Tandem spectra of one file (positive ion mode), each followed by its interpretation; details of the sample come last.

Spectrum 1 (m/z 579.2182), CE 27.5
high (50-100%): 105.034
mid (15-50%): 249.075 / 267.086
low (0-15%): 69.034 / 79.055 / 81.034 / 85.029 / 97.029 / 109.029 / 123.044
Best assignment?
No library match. Formula candidates: C27H35N2O12+, score 0.47. Low-mass fragments fit 123.044 C7H7O2+, 109.029 C6H5O2+, 97.029 C5H5O2+, 85.029 C4H5O2+, 81.034 C5H5O+, 79.055 C6H7+, 69.034 C4H5O+.

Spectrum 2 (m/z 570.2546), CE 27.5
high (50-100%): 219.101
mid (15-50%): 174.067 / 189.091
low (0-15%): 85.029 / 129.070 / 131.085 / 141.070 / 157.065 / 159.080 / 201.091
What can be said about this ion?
Tentatively COc1cc2c(cc1O)C(c1cc(OC)c(O)c(OC)c1)C(CO)C(COC1OC(CO)C(O)C(O)C1O)C2 or a related isomer (C27H36O12, [M+NH4]+). Likely class: Lignan glycosides.
Chance of each structure for C27H36O12 [M+NH4]+: 5'-Methoxyisolariciresinol 3alpha-O-beta-glucopyranoside, COc1cc2c(cc1O)C(c1cc(OC)c(O)c(OC)c1)C(COC1OC(CO)C(O)C(O)C1O)C(CO)C2 0.07 | COc1cc2c(cc1O)C(c1cc(OC)c(O)c(OC)c1)C(CO)C(COC1OC(CO)C(O)C(O)C1O)C2 0.06 | something else 0.87
Peaks: 219.101 = C13H15O3+ | 201.091 = C13H13O2+ | 189.091 = C12H13O2+ | 174.067 = C11H10O2+• | 159.080 = C11H11O+ | 157.065 = C11H9O+ | 141.070 = C11H9+ | 131.085 = C10H11+ | 129.070 = C10H9+ | 85.029 = C4H5O2+

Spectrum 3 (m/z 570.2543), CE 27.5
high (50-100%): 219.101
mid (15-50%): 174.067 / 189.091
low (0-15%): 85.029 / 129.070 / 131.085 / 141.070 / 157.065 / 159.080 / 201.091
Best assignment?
Tentatively COc1cc2c(cc1O)C(c1cc(OC)c(O)c(OC)c1)C(CO)C(COC1OC(CO)C(O)C(O)C1O)C2 or a related isomer (C27H36O12, [M+NH4]+). Likely class: Lignan glycosides.
Chance of each structure for C27H36O12 [M+NH4]+: 5'-Methoxyisolariciresinol 3alpha-O-beta-glucopyranoside, COc1cc2c(cc1O)C(c1cc(OC)c(O)c(OC)c1)C(COC1OC(CO)C(O)C(O)C1O)C(CO)C2 0.07 | COc1cc2c(cc1O)C(c1cc(OC)c(O)c(OC)c1)C(CO)C(COC1OC(CO)C(O)C(O)C1O)C2 0.06 | something else 0.87
Peaks: 219.101 = C13H15O3+ | 201.091 = C13H13O2+ | 189.091 = C12H13O2+ | 174.067 = C11H10O2+• | 159.080 = C11H11O+ | 157.065 = C11H9O+ | 141.070 = C11H9+ | 131.085 = C10H11+ | 129.070 = C10H9+ | 85.029 = C4H5O2+

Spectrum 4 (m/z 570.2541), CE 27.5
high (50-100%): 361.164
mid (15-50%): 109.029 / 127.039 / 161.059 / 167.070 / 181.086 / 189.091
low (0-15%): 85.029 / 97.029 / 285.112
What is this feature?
Tentatively COc1cc(C2Oc3c(OC)cc(CCCO)cc3C2COC2OC(CO)C(O)C(O)C2O)cc(OC)c1O or a related isomer (C27H36O12, [M+NH4]+). Likely class: 2-arylbenzofuran flavonoids.
Chance of each structure for C27H36O12 [M+NH4]+: COc1cc(C2Oc3c(OC)cc(CCCO)cc3C2COC2OC(CO)C(O)C(O)C2O)cc(OC)c1O 0.29 | something else 0.71
Peaks: 361.164 = C20H25O6+ | 285.112 = C17H17O4+ | 189.091 = C12H13O2+ | 181.086 = C10H13O3+ | 167.070 = C9H11O3+ | 161.059 = C10H9O2+ | 127.039 = C6H7O3+ | 109.029 = C6H5O2+ | 97.029 = C5H5O2+ | 85.029 = C4H5O2+

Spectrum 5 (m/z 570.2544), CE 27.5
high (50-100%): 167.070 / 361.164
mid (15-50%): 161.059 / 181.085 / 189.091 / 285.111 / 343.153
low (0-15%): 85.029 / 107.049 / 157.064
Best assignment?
Tentatively COc1cc(C2Oc3c(OC)cc(CCCO)cc3C2COC2OC(CO)C(O)C(O)C2O)cc(OC)c1O or a related isomer (C27H36O12, [M+NH4]+). Likely class: 2-arylbenzofuran flavonoids.
Chance of each structure for C27H36O12 [M+NH4]+: COc1cc(C2Oc3c(OC)cc(CCCO)cc3C2COC2OC(CO)C(O)C(O)C2O)cc(OC)c1O 0.29 | something else 0.71
Peaks: 361.164 = C20H25O6+ | 343.153 = C20H23O5+ | 285.111 = C17H17O4+ | 189.091 = C12H13O2+ | 181.085 = C10H13O3+ | 167.070 = C9H11O3+ | 161.059 = C10H9O2+ | 157.064 = C11H9O+ | 107.049 = C7H7O+ | 85.029 = C4H5O2+

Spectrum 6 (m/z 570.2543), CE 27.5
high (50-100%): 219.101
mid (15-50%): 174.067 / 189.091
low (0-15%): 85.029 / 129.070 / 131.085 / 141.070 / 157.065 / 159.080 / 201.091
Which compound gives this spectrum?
Tentatively COc1cc2c(cc1O)C(c1cc(OC)c(O)c(OC)c1)C(CO)C(COC1OC(CO)C(O)C(O)C1O)C2 or a related isomer (C27H36O12, [M+NH4]+). Likely class: Lignan glycosides.
Chance of each structure for C27H36O12 [M+NH4]+: 5'-Methoxyisolariciresinol 3alpha-O-beta-glucopyranoside, COc1cc2c(cc1O)C(c1cc(OC)c(O)c(OC)c1)C(COC1OC(CO)C(O)C(O)C1O)C(CO)C2 0.07 | COc1cc2c(cc1O)C(c1cc(OC)c(O)c(OC)c1)C(CO)C(COC1OC(CO)C(O)C(O)C1O)C2 0.06 | something else 0.87
Peaks: 219.101 = C13H15O3+ | 201.091 = C13H13O2+ | 189.091 = C12H13O2+ | 174.067 = C11H10O2+• | 159.080 = C11H11O+ | 157.065 = C11H9O+ | 141.070 = C11H9+ | 131.085 = C10H11+ | 129.070 = C10H9+ | 85.029 = C4H5O2+

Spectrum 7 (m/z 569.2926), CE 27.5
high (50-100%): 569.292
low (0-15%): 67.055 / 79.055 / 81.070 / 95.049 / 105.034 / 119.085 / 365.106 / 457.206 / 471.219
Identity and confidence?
C27H46NaO11+; most likely C27H46O11 as [M+Na]+. No structure assigned.
Peaks: 569.292 = precursor | 471.219 = C21H36NaO10+ loss of C6H10O | 365.106 = C12H22NaO11+ | 119.085 = C9H11+ | 105.034 = C7H5O+ | 95.049 = C6H7O+ | 81.070 = C6H9+ | 79.055 = C6H7+ | 67.055 = C5H7+

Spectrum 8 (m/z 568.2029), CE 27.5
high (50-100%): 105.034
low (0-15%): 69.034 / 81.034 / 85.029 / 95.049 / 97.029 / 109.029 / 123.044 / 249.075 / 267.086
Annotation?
Tentatively O=C(OCC1OC(OC2OC(COC(=O)c3ccccc3)C(O)C(O)C2O)C(O)C(O)C1O)c1ccccc1 or a related isomer (C26H30O13, [M+NH4]+). Likely class: Organooxygen compounds.
Chance of each structure for C26H30O13 [M+NH4]+: O=C(OCC1OC(OC2OC(COC(=O)c3ccccc3)C(O)C(O)C2O)C(O)C(O)C1O)c1ccccc1 0.33 | O=C(OCC1OC(OCC2OC(OC(=O)c3ccccc3)C(O)C(O)C2O)C(O)C(O)C1O)c1ccccc1 0.27 | O=C(OCC1OC(OC2(CO)OC(COC(=O)c3ccccc3)C(O)C2O)C(O)C(O)C1O)c1ccccc1 0.04 | something else 0.36
Peaks: 267.086 = C13H15O6+ | 249.075 = C13H13O5+ | 123.044 = C7H7O2+ | 109.029 = C6H5O2+ | 105.034 = C7H5O+ | 97.029 = C5H5O2+ | 95.049 = C6H7O+ | 85.029 = C4H5O2+ | 81.034 = C5H5O+ | 69.034 = C4H5O+

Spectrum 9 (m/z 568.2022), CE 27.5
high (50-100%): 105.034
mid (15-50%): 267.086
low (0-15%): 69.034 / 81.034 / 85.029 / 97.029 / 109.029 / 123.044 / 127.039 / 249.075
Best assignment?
Tentatively O=C(OCC1OC(OC2OC(COC(=O)c3ccccc3)C(O)C(O)C2O)C(O)C(O)C1O)c1ccccc1 or a related isomer (C26H30O13, [M+NH4]+). Likely class: Organooxygen compounds.
Chance of each structure for C26H30O13 [M+NH4]+: O=C(OCC1OC(OC2OC(COC(=O)c3ccccc3)C(O)C(O)C2O)C(O)C(O)C1O)c1ccccc1 0.33 | O=C(OCC1OC(OCC2OC(OC(=O)c3ccccc3)C(O)C(O)C2O)C(O)C(O)C1O)c1ccccc1 0.27 | O=C(OCC1OC(OC2(CO)OC(COC(=O)c3ccccc3)C(O)C2O)C(O)C(O)C1O)c1ccccc1 0.04 | something else 0.36
Peaks: 267.086 = C13H15O6+ | 249.075 = C13H13O5+ | 127.039 = C6H7O3+ | 123.044 = C7H7O2+ | 109.029 = C6H5O2+ | 105.034 = C7H5O+ | 97.029 = C5H5O2+ | 85.029 = C4H5O2+ | 81.034 = C5H5O+ | 69.034 = C4H5O+

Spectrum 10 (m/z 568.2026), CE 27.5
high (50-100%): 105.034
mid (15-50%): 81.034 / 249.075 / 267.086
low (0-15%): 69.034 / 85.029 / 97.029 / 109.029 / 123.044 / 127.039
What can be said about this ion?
Tentatively O=C(OCC1OC(OC2OC(COC(=O)c3ccccc3)C(O)C(O)C2O)C(O)C(O)C1O)c1ccccc1 or a related isomer (C26H30O13, [M+NH4]+). Likely class: Organooxygen compounds.
Chance of each structure for C26H30O13 [M+NH4]+: O=C(OCC1OC(OC2OC(COC(=O)c3ccccc3)C(O)C(O)C2O)C(O)C(O)C1O)c1ccccc1 0.33 | O=C(OCC1OC(OCC2OC(OC(=O)c3ccccc3)C(O)C(O)C2O)C(O)C(O)C1O)c1ccccc1 0.27 | O=C(OCC1OC(OC2(CO)OC(COC(=O)c3ccccc3)C(O)C2O)C(O)C(O)C1O)c1ccccc1 0.04 | something else 0.36
Peaks: 267.086 = C13H15O6+ | 249.075 = C13H13O5+ | 127.039 = C6H7O3+ | 123.044 = C7H7O2+ | 109.029 = C6H5O2+ | 105.034 = C7H5O+ | 97.029 = C5H5O2+ | 85.029 = C4H5O2+ | 81.034 = C5H5O+ | 69.034 = C4H5O+

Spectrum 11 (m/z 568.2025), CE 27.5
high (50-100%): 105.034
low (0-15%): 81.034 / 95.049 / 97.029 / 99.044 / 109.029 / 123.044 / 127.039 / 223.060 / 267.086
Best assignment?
Tentatively O=C(OCC1OC(OC2OC(COC(=O)c3ccccc3)C(O)C(O)C2O)C(O)C(O)C1O)c1ccccc1 or a related isomer (C26H30O13, [M+NH4]+). Likely class: Organooxygen compounds.
Chance of each structure for C26H30O13 [M+NH4]+: O=C(OCC1OC(OC2OC(COC(=O)c3ccccc3)C(O)C(O)C2O)C(O)C(O)C1O)c1ccccc1 0.33 | O=C(OCC1OC(OCC2OC(OC(=O)c3ccccc3)C(O)C(O)C2O)C(O)C(O)C1O)c1ccccc1 0.27 | O=C(OCC1OC(OC2(CO)OC(COC(=O)c3ccccc3)C(O)C2O)C(O)C(O)C1O)c1ccccc1 0.04 | something else 0.36
Peaks: 267.086 = C13H15O6+ | 123.044 = C7H7O2+ | 109.029 = C6H5O2+ | 105.034 = C7H5O+ | 99.044 = C5H7O2+ | 97.029 = C5H5O2+ | 95.049 = C6H7O+

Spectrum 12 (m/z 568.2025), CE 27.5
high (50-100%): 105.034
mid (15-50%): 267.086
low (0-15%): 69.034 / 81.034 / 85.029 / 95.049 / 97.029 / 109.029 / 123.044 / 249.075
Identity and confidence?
Tentatively O=C(OCC1OC(OC2OC(COC(=O)c3ccccc3)C(O)C(O)C2O)C(O)C(O)C1O)c1ccccc1 or a related isomer (C26H30O13, [M+NH4]+). Likely class: Organooxygen compounds.
Chance of each structure for C26H30O13 [M+NH4]+: O=C(OCC1OC(OC2OC(COC(=O)c3ccccc3)C(O)C(O)C2O)C(O)C(O)C1O)c1ccccc1 0.33 | O=C(OCC1OC(OCC2OC(OC(=O)c3ccccc3)C(O)C(O)C2O)C(O)C(O)C1O)c1ccccc1 0.27 | O=C(OCC1OC(OC2(CO)OC(COC(=O)c3ccccc3)C(O)C2O)C(O)C(O)C1O)c1ccccc1 0.04 | something else 0.36
Peaks: 267.086 = C13H15O6+ | 249.075 = C13H13O5+ | 123.044 = C7H7O2+ | 109.029 = C6H5O2+ | 105.034 = C7H5O+ | 97.029 = C5H5O2+ | 95.049 = C6H7O+ | 85.029 = C4H5O2+ | 81.034 = C5H5O+ | 69.034 = C4H5O+

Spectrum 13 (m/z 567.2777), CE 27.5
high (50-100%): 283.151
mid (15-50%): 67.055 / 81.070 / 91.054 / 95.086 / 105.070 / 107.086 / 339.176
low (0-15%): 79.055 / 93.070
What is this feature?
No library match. Formula: undetermined. Low-mass fragments fit 107.086 C8H11+, 105.070 C8H9+, 95.086 C7H11+, 93.070 C7H9+, 91.054 C7H7+, 81.070 C6H9+, 79.055 C6H7+. Possible markers: 91.054 (benzyl or tropylium).

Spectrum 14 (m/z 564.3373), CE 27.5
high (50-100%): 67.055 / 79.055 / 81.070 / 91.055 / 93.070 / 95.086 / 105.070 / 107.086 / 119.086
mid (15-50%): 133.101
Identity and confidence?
C27H50NO11+; most likely C27H46O11 as [M+NH4]+. No structure assigned.
Peaks: 133.101 = C10H13+ | 119.086 = C9H11+ | 107.086 = C8H11+ | 105.070 = C8H9+ | 95.086 = C7H11+ | 93.070 = C7H9+ | 91.055 = C7H7+ | 81.070 = C6H9+ | 79.055 = C6H7+ | 67.055 = C5H7+

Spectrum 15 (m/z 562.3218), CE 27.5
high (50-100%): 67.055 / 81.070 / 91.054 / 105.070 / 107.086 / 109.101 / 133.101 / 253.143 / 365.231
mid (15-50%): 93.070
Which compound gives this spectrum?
C27H48NO11+; most likely C27H44O11 as [M+NH4]+. No structure assigned.
Peaks: 133.101 = C10H13+ | 109.101 = C8H13+ | 107.086 = C8H11+ | 105.070 = C8H9+ | 93.070 = C7H9+ | 91.054 = C7H7+ | 81.070 = C6H9+ | 67.055 = C5H7+

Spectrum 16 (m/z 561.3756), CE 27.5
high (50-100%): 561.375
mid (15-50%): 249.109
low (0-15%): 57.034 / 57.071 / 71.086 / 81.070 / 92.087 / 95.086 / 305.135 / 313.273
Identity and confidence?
Best ion formula, uncertain: C31H54NaO7+.
Peaks: 561.375 = precursor | 313.273 = C19H37O3+ | 305.135 = C15H22NaO5+ | 249.109 = C12H18NaO4+ | 81.070 = C6H9+ | 71.086 = C5H11+ | 57.071 = C4H9+

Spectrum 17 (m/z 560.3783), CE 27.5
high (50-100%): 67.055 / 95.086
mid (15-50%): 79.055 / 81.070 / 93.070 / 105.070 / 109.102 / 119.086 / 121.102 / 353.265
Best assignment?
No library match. Formula candidates: C29H54NO9+, score 0.52. Under C29H54NO9+: peaks explained: 121.102 C9H13+, 119.086 C9H11+, 109.102 C8H13+, 105.070 C8H9+, 95.086 C7H11+, 93.070 C7H9+, 81.070 C6H9+, 79.055 C6H7+, 67.055 C5H7+.

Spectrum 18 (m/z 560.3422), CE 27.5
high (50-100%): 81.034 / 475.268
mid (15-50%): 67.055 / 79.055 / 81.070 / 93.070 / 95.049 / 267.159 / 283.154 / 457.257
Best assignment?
C28H50NO10+; most likely C28H46O10 as [M+NH4]+. No structure assigned.
Peaks: 475.268 = C27H39O7+ loss of CH11NO3 | 283.154 = C15H23O5+ | 267.159 = C15H23O4+ | 95.049 = C6H7O+ | 93.070 = C7H9+ | 81.070 = C6H9+ | 81.034 = C5H5O+ | 79.055 = C6H7+ | 67.055 = C5H7+

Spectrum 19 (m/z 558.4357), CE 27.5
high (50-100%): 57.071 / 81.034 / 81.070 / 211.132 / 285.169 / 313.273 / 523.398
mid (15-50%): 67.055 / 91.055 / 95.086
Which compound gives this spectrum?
Best ion formula, uncertain: C31H60NO7+.
Peaks: 523.398 = C31H55O6+ loss of H2O + NH3 | 285.169 = C15H25O5+ | 211.132 = C12H19O3+ | 95.086 = C7H11+ | 91.055 = C7H7+ | 81.070 = C6H9+ | 81.034 = C5H5O+ | 67.055 = C5H7+ | 57.071 = C4H9+

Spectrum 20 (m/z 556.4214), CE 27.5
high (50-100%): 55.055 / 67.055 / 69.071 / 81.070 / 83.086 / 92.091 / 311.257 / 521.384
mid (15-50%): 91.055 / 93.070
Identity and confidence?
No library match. Formula: undetermined. Losses from the precursor: H2O + NH3 to 521.384. Low-mass fragments fit 93.070 C7H9+, 91.055 C7H7+, 83.086 C6H11+, 81.070 C6H9+, 69.071 C5H9+, 67.055 C5H7+. Possible markers: 91.055 (benzyl or tropylium).

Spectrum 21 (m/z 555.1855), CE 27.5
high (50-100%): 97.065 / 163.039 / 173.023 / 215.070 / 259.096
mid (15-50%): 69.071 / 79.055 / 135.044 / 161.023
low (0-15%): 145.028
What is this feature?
Best ion formula, uncertain: C29H31O11+.
Peaks: 259.096 = C15H15O4+ | 215.070 = C13H11O3+ | 163.039 = C9H7O3+ | 161.023 = C9H5O3+ | 145.028 = C9H5O2+ | 135.044 = C8H7O2+ | 97.065 = C6H9O+ | 79.055 = C6H7+ | 69.071 = C5H9+

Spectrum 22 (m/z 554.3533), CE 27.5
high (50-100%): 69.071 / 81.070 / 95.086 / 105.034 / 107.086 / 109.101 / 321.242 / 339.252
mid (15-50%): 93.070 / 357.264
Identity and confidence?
Best ion formula, uncertain: C26H52NO11+.
Peaks: 357.264 = C20H37O5+ | 109.101 = C8H13+ | 107.086 = C8H11+ | 105.034 = C7H5O+ | 95.086 = C7H11+ | 93.070 = C7H9+ | 81.070 = C6H9+ | 69.071 = C5H9+

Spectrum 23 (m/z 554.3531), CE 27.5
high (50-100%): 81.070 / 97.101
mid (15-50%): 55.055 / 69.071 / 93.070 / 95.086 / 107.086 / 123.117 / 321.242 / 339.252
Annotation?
Best ion formula, uncertain: C26H52NO11+.
Peaks: 123.117 = C9H15+ | 107.086 = C8H11+ | 97.101 = C7H13+ | 95.086 = C7H11+ | 93.070 = C7H9+ | 81.070 = C6H9+ | 69.071 = C5H9+ | 55.055 = C4H7+

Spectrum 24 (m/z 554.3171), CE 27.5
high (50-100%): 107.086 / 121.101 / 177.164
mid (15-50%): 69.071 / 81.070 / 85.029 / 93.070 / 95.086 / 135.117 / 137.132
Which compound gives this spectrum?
Tentatively CC1=C(CCC(C)OC2OC(CO)C(O)C(O)C2O)C(C)(C)CC(OC2OC(CO)C(O)C(O)C2O)C1 or a related isomer (C25H44O12, [M+NH4]+).
Peaks: 177.164 = C13H21+ | 137.132 = C10H17+ | 135.117 = C10H15+ | 121.101 = C9H13+ | 107.086 = C8H11+ | 95.086 = C7H11+ | 93.070 = C7H9+ | 85.029 = C4H5O2+ | 81.070 = C6H9+ | 69.071 = C5H9+

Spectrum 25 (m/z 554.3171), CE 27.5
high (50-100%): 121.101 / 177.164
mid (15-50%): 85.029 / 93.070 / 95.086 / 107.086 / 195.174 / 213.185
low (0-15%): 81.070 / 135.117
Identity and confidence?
Tentatively CC1=C(CCC(C)OC2OC(CO)C(O)C(O)C2O)C(C)(C)CC(OC2OC(CO)C(O)C(O)C2O)C1 or a related isomer (C25H44O12, [M+NH4]+).
Peaks: 213.185 = C13H25O2+ | 195.174 = C13H23O+ | 177.164 = C13H21+ | 135.117 = C10H15+ | 121.101 = C9H13+ | 107.086 = C8H11+ | 95.086 = C7H11+ | 93.070 = C7H9+ | 85.029 = C4H5O2+ | 81.070 = C6H9+

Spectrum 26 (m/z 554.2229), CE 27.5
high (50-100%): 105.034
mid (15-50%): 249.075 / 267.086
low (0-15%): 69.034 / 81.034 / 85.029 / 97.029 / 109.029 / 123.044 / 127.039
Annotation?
Tentatively O=C(OCC1OC(OCC2OC(OCc3ccccc3)C(O)C(O)C2O)C(O)C(O)C1O)c1ccccc1 or a related isomer (C26H32O12, [M+NH4]+). Likely class: Organooxygen compounds.
Chance of each structure for C26H32O12 [M+NH4]+: O=C(OCC1OC(OCC2OC(OCc3ccccc3)C(O)C(O)C2O)C(O)C(O)C1O)c1ccccc1 0.21 | something else 0.79
Peaks: 267.086 = C13H15O6+ | 249.075 = C13H13O5+ | 127.039 = C6H7O3+ | 123.044 = C7H7O2+ | 109.029 = C6H5O2+ | 105.034 = C7H5O+ | 97.029 = C5H5O2+ | 85.029 = C4H5O2+ | 81.034 = C5H5O+ | 69.034 = C4H5O+

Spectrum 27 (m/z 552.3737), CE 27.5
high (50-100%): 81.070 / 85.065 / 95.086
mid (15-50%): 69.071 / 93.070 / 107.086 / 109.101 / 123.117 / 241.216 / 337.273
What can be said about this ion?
Best ion formula, uncertain: C28H50N5O6+. The call may need more than this one scan.
Chance of each structure for C28H49N5O6 [M+H]+: CC(C)CC(N)C(=O)N1CCCC1C(=O)NC(CC(C)C)C(=O)N1CCCC1C(=O)NC(CC(C)C)C(=O)O 0.18 | CCC(C)C(N)C(=O)N1CCCC1C(=O)NC(C(=O)N1CCCC1C(=O)NC(C(=O)O)C(C)CC)C(C)CC (in silico) 0.06 | something else 0.76
Peaks: 241.216 = C15H29O2+ | 123.117 = C9H15+ | 109.101 = C8H13+ | 107.086 = C8H11+ | 95.086 = C7H11+ | 93.070 = C7H9+ | 85.065 = C5H9O+ | 81.070 = C6H9+ | 69.071 = C5H9+

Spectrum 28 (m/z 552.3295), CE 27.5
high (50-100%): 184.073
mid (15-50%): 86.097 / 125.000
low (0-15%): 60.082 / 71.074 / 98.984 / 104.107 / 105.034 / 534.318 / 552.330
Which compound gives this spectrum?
Tentatively the lipid LPC 18:2;O2 (C26H50NO9P, [M+H]+).
Peaks: 552.330 = precursor | 184.073 = C5H15NO4P+ | 125.000 = C2H6O4P+ | 104.107 = C5H14NO+ | 86.097 = C5H12N+ | 60.082 = C3H10N+

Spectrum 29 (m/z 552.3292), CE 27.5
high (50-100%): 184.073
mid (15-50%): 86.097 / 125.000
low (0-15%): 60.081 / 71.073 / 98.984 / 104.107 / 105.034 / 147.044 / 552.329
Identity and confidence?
Tentatively the lipid LPC 18:2;O2 (C26H50NO9P, [M+H]+).
Peaks: 552.329 = precursor | 184.073 = C5H15NO4P+ | 125.000 = C2H6O4P+ | 104.107 = C5H14NO+ | 86.097 = C5H12N+ | 60.081 = C3H10N+

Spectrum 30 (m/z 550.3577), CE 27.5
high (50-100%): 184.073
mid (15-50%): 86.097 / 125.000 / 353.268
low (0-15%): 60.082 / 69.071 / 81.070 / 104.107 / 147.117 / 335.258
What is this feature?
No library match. Formula: undetermined. Low-mass fragments fit 147.117 C11H15+, 104.107 C5H14NO+, 86.097 C5H12N+, 81.070 C6H9+, 69.071 C5H9+.

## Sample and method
Species named by the depositors: Prunus persica
Mass spectrometer: Q Exactive
Dataset: Reference metabolome of Prunus persica, several tissues, redundant spectra removed
